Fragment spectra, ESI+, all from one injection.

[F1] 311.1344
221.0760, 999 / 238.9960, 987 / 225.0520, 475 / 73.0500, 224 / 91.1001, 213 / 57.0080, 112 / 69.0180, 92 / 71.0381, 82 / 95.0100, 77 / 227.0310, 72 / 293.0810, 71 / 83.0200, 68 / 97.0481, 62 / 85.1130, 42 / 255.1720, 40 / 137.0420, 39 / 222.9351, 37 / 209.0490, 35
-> Reads as siloxane background ion. This scan alone may not settle the call. Estimated probability 0.93. Retention time: 37.5 min.

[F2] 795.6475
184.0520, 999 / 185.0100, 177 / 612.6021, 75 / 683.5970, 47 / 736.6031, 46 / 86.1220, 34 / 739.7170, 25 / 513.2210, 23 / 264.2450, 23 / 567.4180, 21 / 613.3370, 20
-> Ion formula probably C49H88NaO6+. Retention time: 37.5 min.
Fragment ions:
  184.0520 = C12H8O2+•
  683.5970 = C45H79O4+

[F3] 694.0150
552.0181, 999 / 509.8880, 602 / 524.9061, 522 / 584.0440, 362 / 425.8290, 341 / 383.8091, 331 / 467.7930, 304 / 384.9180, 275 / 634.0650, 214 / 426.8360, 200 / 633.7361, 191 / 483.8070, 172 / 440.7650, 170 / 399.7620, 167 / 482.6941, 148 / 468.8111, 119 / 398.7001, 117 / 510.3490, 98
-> Reads as inorganic or metal-containing ion. Estimated probability 0.65. Retention time: 37.5 min.

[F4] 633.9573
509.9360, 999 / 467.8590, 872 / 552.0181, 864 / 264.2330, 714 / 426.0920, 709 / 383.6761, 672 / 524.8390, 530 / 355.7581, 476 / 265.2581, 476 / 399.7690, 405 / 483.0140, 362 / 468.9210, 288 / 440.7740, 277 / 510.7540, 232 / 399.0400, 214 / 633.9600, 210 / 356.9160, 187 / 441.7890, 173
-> Reads as inorganic or metal-containing ion. Estimated probability 0.65. Retention time: 37.5 min.

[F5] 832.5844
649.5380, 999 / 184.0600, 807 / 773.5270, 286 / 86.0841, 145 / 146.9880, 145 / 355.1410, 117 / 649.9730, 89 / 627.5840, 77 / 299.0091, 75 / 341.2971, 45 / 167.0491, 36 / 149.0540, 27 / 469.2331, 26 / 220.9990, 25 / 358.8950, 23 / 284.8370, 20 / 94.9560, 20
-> Ion formula probably C46H84NNaO8P+. This scan alone may not settle the call. Retention time: 37.5 min.

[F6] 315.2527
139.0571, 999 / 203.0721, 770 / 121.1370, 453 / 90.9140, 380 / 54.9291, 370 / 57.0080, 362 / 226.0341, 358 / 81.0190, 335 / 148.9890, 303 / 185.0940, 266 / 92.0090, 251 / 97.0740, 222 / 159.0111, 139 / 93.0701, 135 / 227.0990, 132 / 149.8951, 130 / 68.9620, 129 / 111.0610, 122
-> The ion is C18H35O4+. This scan alone may not settle the call. Some main peaks are unassigned, so the spectrum may be mixed. Retention time: 37.5 min.

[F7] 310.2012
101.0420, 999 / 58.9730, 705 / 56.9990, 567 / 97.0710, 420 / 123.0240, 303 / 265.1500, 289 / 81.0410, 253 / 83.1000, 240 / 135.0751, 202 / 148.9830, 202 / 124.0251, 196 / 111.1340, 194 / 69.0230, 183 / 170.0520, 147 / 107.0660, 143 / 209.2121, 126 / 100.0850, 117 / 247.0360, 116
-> Ion formula probably C17H28NO4+. Some main peaks are unassigned, so the spectrum may be mixed. Retention time: 37.5 min.

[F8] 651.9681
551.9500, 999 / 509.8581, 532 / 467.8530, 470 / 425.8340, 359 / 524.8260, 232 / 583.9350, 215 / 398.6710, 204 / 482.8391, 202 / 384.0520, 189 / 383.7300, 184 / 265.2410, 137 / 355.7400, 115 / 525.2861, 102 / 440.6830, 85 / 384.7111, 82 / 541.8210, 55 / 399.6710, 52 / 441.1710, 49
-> Reads as inorganic or metal-containing ion. Estimated probability 0.65. Retention time: 37.5 min.

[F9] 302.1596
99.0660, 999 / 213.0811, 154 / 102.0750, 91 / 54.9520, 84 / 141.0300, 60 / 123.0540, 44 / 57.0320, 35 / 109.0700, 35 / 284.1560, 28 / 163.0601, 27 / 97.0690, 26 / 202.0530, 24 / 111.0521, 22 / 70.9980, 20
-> Ion formula probably C14H24NO6+. This scan alone may not settle the call. Retention time: 37.5 min.

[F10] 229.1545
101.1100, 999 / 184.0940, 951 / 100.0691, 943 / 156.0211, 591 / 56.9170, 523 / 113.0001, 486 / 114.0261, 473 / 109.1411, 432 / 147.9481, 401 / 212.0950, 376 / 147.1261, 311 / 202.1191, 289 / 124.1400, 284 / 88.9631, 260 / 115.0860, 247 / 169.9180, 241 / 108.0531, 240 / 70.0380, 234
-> Ion formula probably C11H21N2O3+. This scan alone may not settle the call. Some main peaks are unassigned, so the spectrum may be mixed. Retention time: 37.5 min.

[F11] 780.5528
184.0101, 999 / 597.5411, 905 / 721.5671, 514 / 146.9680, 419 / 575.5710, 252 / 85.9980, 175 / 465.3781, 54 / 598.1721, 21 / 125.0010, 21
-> Ion formula probably C44H79NO8P+. This scan alone may not settle the call. Retention time: 37.5 min.

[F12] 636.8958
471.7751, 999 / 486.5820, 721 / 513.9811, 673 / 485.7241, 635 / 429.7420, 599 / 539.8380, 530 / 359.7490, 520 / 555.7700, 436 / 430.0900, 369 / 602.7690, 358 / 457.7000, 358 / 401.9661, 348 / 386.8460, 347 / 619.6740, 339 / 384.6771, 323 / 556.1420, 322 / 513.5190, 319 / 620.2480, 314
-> Reads as inorganic or metal-containing ion. Estimated probability 0.65. Retention time: 37.6 min.

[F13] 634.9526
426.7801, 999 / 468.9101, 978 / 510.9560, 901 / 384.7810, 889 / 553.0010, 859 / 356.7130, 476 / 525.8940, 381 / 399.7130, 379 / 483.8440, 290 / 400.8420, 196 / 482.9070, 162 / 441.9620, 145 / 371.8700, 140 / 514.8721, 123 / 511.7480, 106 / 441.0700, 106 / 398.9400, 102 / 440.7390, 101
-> Reads as inorganic or metal-containing ion. Estimated probability 0.65. Retention time: 37.5 min.

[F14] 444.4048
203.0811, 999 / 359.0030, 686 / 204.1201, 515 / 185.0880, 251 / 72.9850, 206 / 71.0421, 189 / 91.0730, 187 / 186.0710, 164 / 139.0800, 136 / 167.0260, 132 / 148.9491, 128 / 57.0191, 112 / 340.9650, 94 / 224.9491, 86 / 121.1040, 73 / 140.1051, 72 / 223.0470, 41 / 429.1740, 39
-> The ion is C26H54NO4+. This scan alone may not settle the call. Some main peaks are unassigned, so the spectrum may be mixed. Retention time: 37.5 min.

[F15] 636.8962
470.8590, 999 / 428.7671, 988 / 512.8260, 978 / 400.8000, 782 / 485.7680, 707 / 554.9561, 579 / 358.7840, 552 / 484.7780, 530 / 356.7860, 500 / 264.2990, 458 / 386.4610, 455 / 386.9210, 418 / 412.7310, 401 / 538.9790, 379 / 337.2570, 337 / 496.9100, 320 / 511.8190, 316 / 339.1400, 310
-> Reads as inorganic or metal-containing ion. Estimated probability 0.65. Retention time: 37.5 min.

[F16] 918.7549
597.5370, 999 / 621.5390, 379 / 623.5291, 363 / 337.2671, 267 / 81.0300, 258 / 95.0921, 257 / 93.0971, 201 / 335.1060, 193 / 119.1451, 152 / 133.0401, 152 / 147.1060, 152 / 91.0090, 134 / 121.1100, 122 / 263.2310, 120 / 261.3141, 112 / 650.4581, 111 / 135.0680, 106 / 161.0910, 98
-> Ion formula probably C59H100NO6+. Retention time: 37.6 min.

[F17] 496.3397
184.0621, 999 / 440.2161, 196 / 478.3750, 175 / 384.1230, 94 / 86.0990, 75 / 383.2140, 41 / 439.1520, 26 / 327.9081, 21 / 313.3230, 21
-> Ion formula probably C24H51NO7P+. This scan alone may not settle the call. Retention time: 37.6 min.

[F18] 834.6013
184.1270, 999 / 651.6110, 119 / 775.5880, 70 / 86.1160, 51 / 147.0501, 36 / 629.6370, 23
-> Ion formula probably C48H85NO8P+. This scan alone may not settle the call. Some main peaks are unassigned, so the spectrum may be mixed. Retention time: 37.5 min.

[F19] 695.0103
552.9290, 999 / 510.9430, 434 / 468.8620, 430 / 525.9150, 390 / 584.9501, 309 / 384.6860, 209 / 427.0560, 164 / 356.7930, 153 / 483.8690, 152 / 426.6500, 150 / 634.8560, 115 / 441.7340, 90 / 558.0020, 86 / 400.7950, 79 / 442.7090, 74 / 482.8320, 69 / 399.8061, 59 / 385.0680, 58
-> Reads as inorganic or metal-containing ion. Estimated probability 0.65. Retention time: 37.5 min.

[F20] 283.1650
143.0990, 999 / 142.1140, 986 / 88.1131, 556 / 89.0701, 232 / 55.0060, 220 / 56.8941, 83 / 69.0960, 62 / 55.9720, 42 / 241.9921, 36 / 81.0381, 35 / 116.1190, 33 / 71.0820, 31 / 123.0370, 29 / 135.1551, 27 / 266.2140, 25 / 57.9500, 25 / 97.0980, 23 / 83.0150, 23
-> Ion formula probably C14H23N2O4+. This scan alone may not settle the call. Some main peaks are unassigned, so the spectrum may be mixed. Retention time: 37.5 min.

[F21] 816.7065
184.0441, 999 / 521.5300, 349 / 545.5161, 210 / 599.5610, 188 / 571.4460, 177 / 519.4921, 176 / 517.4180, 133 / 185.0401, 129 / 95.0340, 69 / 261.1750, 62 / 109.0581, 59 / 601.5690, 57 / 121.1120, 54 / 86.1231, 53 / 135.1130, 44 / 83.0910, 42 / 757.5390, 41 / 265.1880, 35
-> Ion formula probably C51H94NO6+. Some main peaks are unassigned, so the spectrum may be mixed. Retention time: 37.5 min.

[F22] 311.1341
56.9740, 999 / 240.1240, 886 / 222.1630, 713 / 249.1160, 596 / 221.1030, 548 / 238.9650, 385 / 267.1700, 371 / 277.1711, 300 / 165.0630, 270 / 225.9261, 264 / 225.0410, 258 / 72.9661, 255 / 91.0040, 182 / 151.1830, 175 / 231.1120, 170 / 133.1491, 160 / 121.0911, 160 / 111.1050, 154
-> Reads as siloxane background ion. This scan alone may not settle the call. Estimated probability 0.93. Retention time: 37.6 min.

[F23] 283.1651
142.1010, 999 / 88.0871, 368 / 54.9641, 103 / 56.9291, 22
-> Ion formula probably C14H23N2O4+. This scan alone may not settle the call. Some main peaks are unassigned, so the spectrum may be mixed. Retention time: 37.5 min.

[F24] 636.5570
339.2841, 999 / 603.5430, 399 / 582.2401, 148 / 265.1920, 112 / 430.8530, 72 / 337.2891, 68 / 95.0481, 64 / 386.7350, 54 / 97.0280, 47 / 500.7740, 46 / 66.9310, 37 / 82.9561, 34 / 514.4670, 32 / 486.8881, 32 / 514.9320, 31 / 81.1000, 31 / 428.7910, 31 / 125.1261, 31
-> Ion formula probably C39H74NO5+. Some main peaks are unassigned, so the spectrum may be mixed. Retention time: 37.5 min.

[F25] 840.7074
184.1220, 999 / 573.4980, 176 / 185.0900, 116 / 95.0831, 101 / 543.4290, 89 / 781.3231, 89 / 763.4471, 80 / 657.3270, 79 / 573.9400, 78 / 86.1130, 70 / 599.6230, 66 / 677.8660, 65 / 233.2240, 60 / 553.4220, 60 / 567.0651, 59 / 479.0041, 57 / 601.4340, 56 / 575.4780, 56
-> Ion formula probably C53H94NO6+. Some main peaks are unassigned, so the spectrum may be mixed. Retention time: 37.6 min.

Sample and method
Sample origin: Homo sapiens
Acquired on: Orbitrap Eclipse
Preparation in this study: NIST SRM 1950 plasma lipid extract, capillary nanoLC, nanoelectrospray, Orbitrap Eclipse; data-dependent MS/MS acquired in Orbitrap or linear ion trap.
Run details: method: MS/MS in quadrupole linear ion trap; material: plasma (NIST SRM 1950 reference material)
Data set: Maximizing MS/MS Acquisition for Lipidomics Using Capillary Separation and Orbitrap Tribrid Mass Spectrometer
Keywords: lipidomics, nanoLC, tribrid instrument
